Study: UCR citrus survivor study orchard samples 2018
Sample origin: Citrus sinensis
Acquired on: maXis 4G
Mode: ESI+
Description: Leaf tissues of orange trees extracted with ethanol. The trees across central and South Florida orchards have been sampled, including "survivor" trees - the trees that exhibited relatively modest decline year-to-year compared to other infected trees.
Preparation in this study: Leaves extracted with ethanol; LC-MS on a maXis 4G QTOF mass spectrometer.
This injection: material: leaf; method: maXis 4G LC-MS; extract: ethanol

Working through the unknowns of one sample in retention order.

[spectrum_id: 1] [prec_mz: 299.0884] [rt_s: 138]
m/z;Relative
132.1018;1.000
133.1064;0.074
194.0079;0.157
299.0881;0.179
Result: Ion formula probably C15H16NaO5+. This scan alone may not settle the call. Some main peaks are unassigned, so the spectrum may be mixed.

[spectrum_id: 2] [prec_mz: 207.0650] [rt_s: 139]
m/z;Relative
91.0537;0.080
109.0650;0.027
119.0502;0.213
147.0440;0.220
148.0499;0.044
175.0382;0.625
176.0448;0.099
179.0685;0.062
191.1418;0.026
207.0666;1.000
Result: Neutral losses: CH4O to 175.0382, C2H4O2 to 147.0440. Fragments with one fitting formula: 91.0537 C7H7+.

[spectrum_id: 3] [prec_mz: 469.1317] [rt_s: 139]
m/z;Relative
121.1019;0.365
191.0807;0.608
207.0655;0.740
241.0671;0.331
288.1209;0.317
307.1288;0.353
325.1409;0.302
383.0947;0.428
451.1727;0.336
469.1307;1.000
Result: The ion is C19H26NaO12+. This scan alone may not settle the call.

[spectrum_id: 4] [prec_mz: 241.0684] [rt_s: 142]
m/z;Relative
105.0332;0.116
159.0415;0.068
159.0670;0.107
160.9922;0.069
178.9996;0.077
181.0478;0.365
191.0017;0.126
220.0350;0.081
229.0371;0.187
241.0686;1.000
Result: Tentatively triacetin, CC(=O)OCC(COC(C)=O)OC(C)=O (C9H14O6, [M+Na]+).

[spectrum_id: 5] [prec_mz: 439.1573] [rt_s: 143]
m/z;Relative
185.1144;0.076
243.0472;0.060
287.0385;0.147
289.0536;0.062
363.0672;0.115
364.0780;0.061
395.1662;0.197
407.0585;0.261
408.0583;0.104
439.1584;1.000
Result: Ion formula probably C19H28NaO10+.

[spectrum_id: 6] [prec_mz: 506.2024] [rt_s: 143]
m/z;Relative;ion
145.0283;0.213;C9H5O2+
177.0548;0.780;C10H9O3+
188.0708;0.308;C11H10NO2+
207.0661;0.192;C11H11O4+
210.0909;0.142;C14H12NO+
242.1172;0.574;C15H16NO2+
259.0968;0.223;C15H15O4+
260.1299;0.354;
326.1390;1.000;C19H20NO4+
327.1425;0.221;
Result: Ion formula probably C25H32NO10+.

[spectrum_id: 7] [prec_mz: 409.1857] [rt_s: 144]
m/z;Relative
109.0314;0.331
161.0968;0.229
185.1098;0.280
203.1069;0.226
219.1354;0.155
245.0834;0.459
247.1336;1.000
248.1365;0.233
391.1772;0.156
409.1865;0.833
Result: Ion formula probably C21H29O8+. This scan alone may not settle the call.

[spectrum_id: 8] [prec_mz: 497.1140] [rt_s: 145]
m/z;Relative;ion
85.0283;0.459;C4H5O2+
105.0181;0.532;C3H5O4+
109.0284;0.308;C6H5O2+
127.0390;1.000;C6H7O3+
145.0493;0.532;C6H9O4+
207.0656;0.261;C11H11O4+
213.0405;0.269;
231.0511;0.430;
249.0608;0.241;C9H13O8+
273.0608;0.715;C11H13O8+
Result: Ion formula probably C18H25O16+.

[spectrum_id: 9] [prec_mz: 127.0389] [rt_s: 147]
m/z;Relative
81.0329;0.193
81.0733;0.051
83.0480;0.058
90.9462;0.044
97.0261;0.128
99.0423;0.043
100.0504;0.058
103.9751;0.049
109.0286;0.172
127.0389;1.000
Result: The ion is C6H7O3+. This scan alone may not settle the call.

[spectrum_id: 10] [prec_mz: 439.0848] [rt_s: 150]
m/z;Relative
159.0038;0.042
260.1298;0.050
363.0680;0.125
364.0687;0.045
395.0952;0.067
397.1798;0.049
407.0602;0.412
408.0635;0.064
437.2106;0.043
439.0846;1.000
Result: Ion C17H20NaO12+, likely [M+Na]+ of C17H20O12; structure open.

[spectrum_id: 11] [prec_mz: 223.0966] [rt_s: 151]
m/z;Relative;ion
105.0321;0.129;
109.0667;0.076;
119.0837;0.063;
121.0277;1.000;C7H5O2+
122.0261;0.077;
123.0773;0.137;
133.0627;0.103;
151.0773;0.073;
179.0567;0.062;
223.0963;0.419;C12H15O4+ (precursor)
Result: Ion C12H15O4+, likely [M+H]+ of C12H14O4; structure open.

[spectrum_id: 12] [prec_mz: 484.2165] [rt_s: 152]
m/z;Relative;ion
135.0440;0.019;C8H7O2+
160.0772;0.019;
229.0858;0.037;C14H13O3+
259.0962;0.165;
260.1017;0.021;
289.1428;0.029;
456.2192;0.046;
469.1895;0.043;
470.1856;0.027;
484.2176;1.000;C22H31N5NaO6+ (precursor)
Result: Ion C22H31N5NaO6+, likely [M+Na]+ of C22H31N5O6; structure open. Another ion of the same compound would help confirm this.

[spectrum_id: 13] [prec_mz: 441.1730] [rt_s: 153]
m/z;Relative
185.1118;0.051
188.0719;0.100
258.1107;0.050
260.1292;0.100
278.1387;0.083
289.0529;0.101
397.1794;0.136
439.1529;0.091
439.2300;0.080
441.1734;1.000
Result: Ion formula probably C19H30NaO10+. This scan alone may not settle the call.

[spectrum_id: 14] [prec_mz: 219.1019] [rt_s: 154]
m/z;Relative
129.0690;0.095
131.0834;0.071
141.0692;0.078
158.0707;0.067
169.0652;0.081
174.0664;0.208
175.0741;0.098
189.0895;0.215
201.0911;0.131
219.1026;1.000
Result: The ion is C13H15O3+.

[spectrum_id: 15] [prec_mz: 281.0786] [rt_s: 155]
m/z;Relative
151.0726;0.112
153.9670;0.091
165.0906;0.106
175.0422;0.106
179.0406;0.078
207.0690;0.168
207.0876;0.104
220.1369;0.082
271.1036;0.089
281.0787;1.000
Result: Ion formula probably C15H14NaO4+. This scan alone may not settle the call.

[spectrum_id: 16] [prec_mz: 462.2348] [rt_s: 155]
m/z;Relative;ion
121.0646;0.207;C8H9O+
136.0750;0.222;C8H10NO+
147.0437;0.474;C9H7O2+
298.1443;1.000;C18H20NO3+
299.1475;0.187;
313.0702;0.150;
343.0801;0.138;
367.0789;0.090;
460.1951;0.283;
462.2291;0.133;C22H32N5O6+ (precursor)
Result: Ion C22H32N5O6+, likely [M+H]+ of C22H31N5O6; structure open. Likely class: Carboxylic acids and derivatives. This scan alone may not settle the call.

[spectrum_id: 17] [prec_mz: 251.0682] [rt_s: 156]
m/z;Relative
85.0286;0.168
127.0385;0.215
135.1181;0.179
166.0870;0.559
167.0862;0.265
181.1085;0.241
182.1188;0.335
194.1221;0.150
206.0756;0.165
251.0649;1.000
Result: Fragments with one fitting formula: 127.0385 C6H7O3+, 85.0286 C4H5O2+.

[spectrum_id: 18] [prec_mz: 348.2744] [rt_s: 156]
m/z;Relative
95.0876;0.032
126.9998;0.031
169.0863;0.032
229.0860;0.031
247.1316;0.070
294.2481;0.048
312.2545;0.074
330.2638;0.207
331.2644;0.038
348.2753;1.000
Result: The ion is C18H38NO5+.

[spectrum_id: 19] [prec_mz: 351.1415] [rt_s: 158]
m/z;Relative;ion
127.0007;0.309;C3H4NaO4+
162.0901;0.118;
175.0367;0.056;C8H8NaO3+
207.0648;0.068;C11H11O4+
247.1305;1.000;C13H20NaO3+
248.1366;0.131;
265.1418;0.174;C13H22NaO4+
349.1063;0.048;
349.1407;0.286;
351.1399;0.853;C16H24NaO7+ (precursor)
Result: Ion formula probably C16H24NaO7+. This scan alone may not settle the call.

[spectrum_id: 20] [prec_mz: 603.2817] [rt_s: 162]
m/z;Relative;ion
120.0805;0.583;C8H10N+
146.0597;0.452;C9H8NO+
147.0919;0.146;C9H11N2+
204.1387;0.241;C13H18NO+
293.1295;0.219;
339.1310;0.158;
349.1452;0.176;C23H17N4+
474.2026;0.565;C27H28N3O5+
475.2049;0.225;
603.2816;1.000;C33H39N4O7+ (precursor)
Result: Ion C33H39N4O7+, likely [M+H]+ of C33H38N4O7; structure open.

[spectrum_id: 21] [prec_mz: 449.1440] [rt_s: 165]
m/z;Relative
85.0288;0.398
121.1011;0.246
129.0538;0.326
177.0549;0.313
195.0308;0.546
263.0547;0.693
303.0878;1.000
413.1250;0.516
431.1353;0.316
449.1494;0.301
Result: Ion C22H25O10+, likely [M+H]+ of C22H24O10; structure open.

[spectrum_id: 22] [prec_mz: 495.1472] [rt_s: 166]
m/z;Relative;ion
145.0481;0.028;
207.0682;0.047;
239.0863;0.029;C19H11+
259.1009;0.035;
349.0832;0.032;
391.1013;0.028;C19H19O9+
409.1112;0.464;C17H22NaO10+
410.1121;0.067;
411.1169;0.036;
495.1487;1.000;C21H28NaO12+ (precursor)
Result: Ion C21H28NaO12+, likely [M+Na]+ of C21H28O12; structure open. This scan alone may not settle the call.
Chance of each structure for C21H28O12 [M+Na]+: COc1cc(C=CC(=O)OCC2OC(OC(C)(C)C(=O)O)C(O)C(O)C2O)cc(OC)c1O (21%); something else (79%)

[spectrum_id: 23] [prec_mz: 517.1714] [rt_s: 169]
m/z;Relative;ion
175.0397;0.171;C10H7O3+
201.0540;0.365;C12H9O3+
207.0649;0.685;C11H11O4+
259.0970;1.000;C15H15O4+
260.0995;0.202;
325.1077;0.151;C19H17O5+
355.1201;0.449;
356.1214;0.147;
515.2109;0.168;
517.1694;0.142;C26H29O11+ (precursor)
Result: Ion formula probably C26H29O11+. This scan alone may not settle the call.

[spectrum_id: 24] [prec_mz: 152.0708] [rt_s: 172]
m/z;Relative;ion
93.0690;0.052;C7H9+
116.0501;0.194;C8H6N+
134.0598;1.000;C8H8NO+
135.0654;0.051;
152.0696;0.370;C8H10NO2+ (precursor)
Result: Ion C8H10NO2+, likely [M+H]+ of C8H9NO2; structure open. This scan alone may not settle the call.
Chance of each structure for C8H9NO2 [M+H]+: N-Methylanthranilic Acid, CNc1ccccc1C(=O)O (47%); 2-Amino-3-methylbenzoic acid, Cc1cccc(C(=O)O)c1N (3%); something else (50%)

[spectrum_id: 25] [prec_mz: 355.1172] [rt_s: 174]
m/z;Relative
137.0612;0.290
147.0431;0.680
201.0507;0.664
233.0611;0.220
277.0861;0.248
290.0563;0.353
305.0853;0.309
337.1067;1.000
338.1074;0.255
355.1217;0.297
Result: Ion C20H19O6+, likely [M+H]+ of C20H18O6; structure open.

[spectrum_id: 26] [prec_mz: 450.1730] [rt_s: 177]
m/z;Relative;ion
113.0216;0.186;C3H6NaO3+
127.0362;0.040;C4H8NaO3+
229.0801;0.033;
272.1269;0.082;
288.1216;0.600;C14H19NNaO4+
289.1240;0.091;
290.1402;0.078;
317.0661;0.117;
365.0805;0.033;
450.1728;1.000;C20H29NNaO9+ (precursor)
Result: Ion C20H29NNaO9+, likely [M+Na]+ of C20H29NO9; structure open. This scan alone may not settle the call.

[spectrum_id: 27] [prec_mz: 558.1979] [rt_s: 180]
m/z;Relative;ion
144.0813;0.103;C10H10N+
147.0448;0.104;C9H7O2+
175.0382;0.243;C10H7O3+
177.0547;0.134;C10H9O3+
190.0865;0.457;C11H12NO2+
207.0649;0.486;C11H11O4+
327.1617;0.085;
352.1389;1.000;C17H22NO7+
353.1440;0.201;
558.1982;1.000;C28H32NO11+ (precursor)
Result: Ion formula probably C28H32NO11+.

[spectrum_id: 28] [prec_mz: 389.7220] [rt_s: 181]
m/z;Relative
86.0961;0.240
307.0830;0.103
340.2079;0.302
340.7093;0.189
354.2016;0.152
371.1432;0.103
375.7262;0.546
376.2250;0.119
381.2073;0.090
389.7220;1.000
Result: Fragments with one fitting formula: 86.0961 C5H12N+.

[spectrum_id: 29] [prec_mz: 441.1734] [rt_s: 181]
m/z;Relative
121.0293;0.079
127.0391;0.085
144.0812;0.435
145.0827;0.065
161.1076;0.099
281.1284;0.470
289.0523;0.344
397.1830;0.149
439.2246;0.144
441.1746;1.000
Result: Ion formula probably C19H30NaO10+. This scan alone may not settle the call.

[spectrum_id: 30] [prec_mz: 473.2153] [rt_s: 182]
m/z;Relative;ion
155.0688;0.231;C6H12NaO3+
167.0715;0.286;
177.0549;0.465;C10H9O3+
205.0502;0.334;C11H9O4+
207.0670;0.614;
223.0603;0.541;C11H11O5+
229.0843;1.000;C12H14NaO3+
427.2104;0.237;C23H32NaO6+
471.1508;0.448;
473.2112;0.307;C24H34NaO8+ (precursor)
Result: Ion formula probably C24H34NaO8+.

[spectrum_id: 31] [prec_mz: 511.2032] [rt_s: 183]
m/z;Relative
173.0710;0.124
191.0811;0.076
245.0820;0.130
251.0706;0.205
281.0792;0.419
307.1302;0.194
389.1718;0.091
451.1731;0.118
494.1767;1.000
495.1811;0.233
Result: Candidate ion formulas, none certain: C23H35N4O5S2+ 0.18. Neutral losses: NH3 to 494.1767.

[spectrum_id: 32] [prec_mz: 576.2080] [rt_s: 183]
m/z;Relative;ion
121.0661;0.133;
145.0291;0.298;C9H5O2+
177.0550;1.000;C10H9O3+
207.0685;0.228;C14H9NO+•
328.1540;0.710;C19H22NO4+
329.1567;0.226;
345.2466;0.123;
349.1417;0.397;
400.1606;0.316;C18H26NO9+
576.2071;0.775;C28H34NO12+ (precursor)
Result: Ion C28H34NO12+, likely [M+H]+ of C28H33NO12; structure open.

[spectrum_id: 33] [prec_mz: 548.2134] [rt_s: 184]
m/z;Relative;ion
105.0330;0.533;C7H5O+
175.0384;0.227;C10H7O3+
177.0575;0.114;C13H7N+•
207.0637;0.423;
224.1063;1.000;C15H14NO+
225.1120;0.211;
242.1194;0.337;
243.1195;0.089;
369.1173;0.083;C17H21O9+
389.1263;0.094;
Result: Ion formula probably C27H34NO11+.

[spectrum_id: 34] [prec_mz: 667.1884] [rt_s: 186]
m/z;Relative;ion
85.0275;0.137;C4H5O2+
129.0553;0.130;C6H9O3+
137.0584;0.123;
147.0441;0.115;C9H7O2+
153.0188;0.508;C7H5O4+
175.0390;0.180;C10H7O3+
177.0557;0.302;
207.0635;0.267;
273.0757;1.000;C15H13O5+
274.0800;0.156;
Result: [M+H]+ of C30H34O17; a weak lead is 6''-O-Malonylnaringin, CC1OC(OC2C(Oc3cc(O)c4c(c3)OC(c3ccc(O)cc3)CC4=O)OC(COC(=O)CC(=O)O)C(O)C2O)C(O)C(O)C1O or something close to it. Likely class: Flavonoids. This scan alone may not settle the call.
Chance of each structure for C30H34O17 [M+H]+: 6''-O-Malonylnaringin, CC1OC(OC2C(Oc3cc(O)c4c(c3)OC(c3ccc(O)cc3)CC4=O)OC(COC(=O)CC(=O)O)C(O)C2O)C(O)C(O)C1O (68%); something else (32%)
